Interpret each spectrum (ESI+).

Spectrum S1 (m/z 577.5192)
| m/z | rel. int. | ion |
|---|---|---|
| 57.0707 | 28 | C4H9+ |
| 69.0705 | 19 | C5H9+ |
| 71.0862 | 25 | C5H11+ |
| 81.0704 | 35 | C6H9+ |
| 83.0861 | 29 | C6H11+ |
| 85.1017 | 26 | C6H13+ |
| 95.0859 | 45 | C7H11+ |
| 97.1016 | 14 | C7H13+ |
| 109.1013 | 27 | C8H13+ |
| 121.1013 | 13 | C9H13+ |
| 123.1170 | 14 | C9H15+ |
| 135.1168 | 22 | C10H15+ |
| 215.0282 | 100 |  |
| 239.2370 | 14 | C16H31O+ |
| 265.2525 | 17 | C18H33O+ |
| 517.2238 | 13 |  |
| 549.2496 | 15 |  |
| 577.5188 | 88 | C37H69O4+ (precursor) |
Result: Composition C37H69O4+; not identified further. Likely class: Glycerolipids. (p = 0.97). Retention 23.2 min.

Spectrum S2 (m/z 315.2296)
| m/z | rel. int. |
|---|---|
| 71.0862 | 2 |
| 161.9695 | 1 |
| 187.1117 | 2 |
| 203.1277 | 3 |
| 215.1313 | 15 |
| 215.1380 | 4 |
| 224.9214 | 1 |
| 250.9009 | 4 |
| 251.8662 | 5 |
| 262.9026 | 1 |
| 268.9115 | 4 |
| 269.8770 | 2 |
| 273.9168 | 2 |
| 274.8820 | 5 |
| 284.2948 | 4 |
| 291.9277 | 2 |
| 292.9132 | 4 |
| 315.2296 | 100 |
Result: Composition C19H32NaO2+; not identified further. Another ion of the same compound would help confirm this. Retention 23.3 min.

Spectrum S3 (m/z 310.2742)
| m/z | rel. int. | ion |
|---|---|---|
| 67.0549 | 31 | C5H7+ |
| 81.0705 | 75 | C6H9+ |
| 83.0861 | 18 | C6H11+ |
| 95.0860 | 100 | C7H11+ |
| 97.1015 | 15 | C7H13+ |
| 101.0601 | 20 | C5H9O2+ |
| 107.0857 | 15 | C8H11+ |
| 109.1014 | 77 | C8H13+ |
| 121.1013 | 24 | C9H13+ |
| 123.1169 | 52 | C9H15+ |
| 135.1169 | 19 | C10H15+ |
| 137.1325 | 26 | C10H17+ |
| 149.1325 | 19 | C11H17+ |
| 173.1322 | 15 |  |
| 261.2211 | 16 | C18H29O+ (CH7NO lost) |
| 268.9782 | 51 |  |
| 287.0065 | 21 |  |
| 293.2110 | 17 |  |
Result: Tentatively the lipid FA 18:3 methyl ester (C19H32O2, [M+NH4]+). (p = 0.59). Retention 23.3 min.

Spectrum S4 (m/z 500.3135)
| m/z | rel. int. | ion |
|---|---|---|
| 86.0970 | 27 | C5H12N+ |
| 121.1013 | 1 | C9H13+ |
| 124.9999 | 2 | C2H6O4P+ |
| 163.0154 | 7 | C5H8O4P+ |
| 181.0259 | 3 | C5H10O5P+ |
| 184.0732 | 2 | C5H15NO4P+ |
| 218.0024 | 2 |  |
| 218.0088 | 6 |  |
| 441.2398 | 15 | C23H38O6P+ (C3H9N lost) |
| 500.3132 | 100 | C26H47NO6P+ (precursor) |
Result: Tentatively the lipid LPC 18:3 (C26H48NO7P, [M+H-H2O]+). (p = 0.64). Retention 23.4 min.

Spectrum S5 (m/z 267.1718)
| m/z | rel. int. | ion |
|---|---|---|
| 98.9846 | 100 | H4O4P+ |
| 140.0107 | 8 |  |
| 155.0467 | 20 | C4H12O4P+ |
| 194.1338 | 10 |  |
| 203.1391 | 17 |  |
| 226.1549 | 14 |  |
Result: [M+H]+ of C12H27O4P; a weak lead is Tributyl phosphate, CCCCOP(=O)(OCCCC)OCCCC or something close to it. (p = 0.67). Retention 23.4 min.
Candidates for C12H27O4P [M+H]+, with the chance of each: Tributyl phosphate, CCCCOP(=O)(OCCCC)OCCCC (0.29) | Triisobutyl phosphate, CC(C)COP(=O)(OCC(C)C)OCC(C)C (0.09) | something else (0.62)

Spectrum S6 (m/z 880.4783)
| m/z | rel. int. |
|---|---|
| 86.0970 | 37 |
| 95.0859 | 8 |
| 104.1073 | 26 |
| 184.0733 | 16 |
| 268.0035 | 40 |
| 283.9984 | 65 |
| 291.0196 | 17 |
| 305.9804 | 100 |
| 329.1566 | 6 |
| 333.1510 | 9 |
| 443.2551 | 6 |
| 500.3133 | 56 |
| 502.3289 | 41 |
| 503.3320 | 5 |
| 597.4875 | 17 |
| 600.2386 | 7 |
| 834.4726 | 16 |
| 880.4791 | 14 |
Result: Neutral losses: CH2O2 to 834.4726. Fragments with one fitting formula: 104.1073 C5H14NO+, 95.0859 C7H11+, 86.0970 C5H12N+. Retention 23.4 min.

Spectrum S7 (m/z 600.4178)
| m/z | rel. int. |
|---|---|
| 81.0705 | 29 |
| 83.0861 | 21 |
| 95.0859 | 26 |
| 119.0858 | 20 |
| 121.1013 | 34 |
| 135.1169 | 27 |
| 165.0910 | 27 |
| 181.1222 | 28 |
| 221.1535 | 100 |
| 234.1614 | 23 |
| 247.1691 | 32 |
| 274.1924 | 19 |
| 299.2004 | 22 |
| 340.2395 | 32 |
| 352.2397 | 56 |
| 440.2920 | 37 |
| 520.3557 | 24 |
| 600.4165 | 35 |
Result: Tentative formulas, best first: C36H59NO4P+ (100% of fragment height). Fragments with one fitting formula: 135.1169 C10H15+, 121.1013 C9H13+, 119.0858 C9H11+, 95.0859 C7H11+, 83.0861 C6H11+, 81.0705 C6H9+. Retention 23.5 min.

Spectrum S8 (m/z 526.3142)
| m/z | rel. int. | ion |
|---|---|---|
| 88.0398 | 25 | C3H6NO2+ |
| 97.1016 | 6 | C7H13+ |
| 104.1073 | 13 | C5H14NO+ |
| 106.0502 | 15 | C3H8NO3+ |
| 155.0103 | 20 | C3H8O5P+ |
| 173.0211 | 6 | C3H10O6P+ |
| 184.0732 | 18 | C5H15NO4P+ |
| 185.0766 | 8 |  |
| 186.0776 | 5 |  |
| 341.3049 | 100 | C21H41O3+ |
| 354.3001 | 8 | C21H40NO3+ |
| 421.2715 | 6 | C21H42O6P+ |
| 508.3672 | 5 |  |
Result: Tentatively the lipid LPS 18:0 (C24H48NO9P, [M+H]+). (p = 0.89). Retention 23.5 min.

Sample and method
Organism: Euploea core
MS platform: Q Exactive
Study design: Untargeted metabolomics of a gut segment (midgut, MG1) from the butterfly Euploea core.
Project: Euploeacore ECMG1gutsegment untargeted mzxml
